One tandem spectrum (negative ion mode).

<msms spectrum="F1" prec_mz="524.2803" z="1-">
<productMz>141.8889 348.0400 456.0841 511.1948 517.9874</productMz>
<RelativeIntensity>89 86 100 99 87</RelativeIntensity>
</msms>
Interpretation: Ion formula C27H43NO7P-; adduct and structure open. This scan alone may not settle the call. Some main peaks are unassigned, so the spectrum may be mixed. Eluted at 0.5 min. Collision energy 30.

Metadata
Organism or sample type: Mus musculus
Mass spectrometer: Thermo Q Exactive Orbitrap
This injection: treatment: unilateral ischemia-reperfusion (UIR); strain: C57BL/6; material: kidney; method: negative mode; time: day 21 after surgery; chromatography: Reversed phase; ACQUITY UPLC® HSS T3 column
Project: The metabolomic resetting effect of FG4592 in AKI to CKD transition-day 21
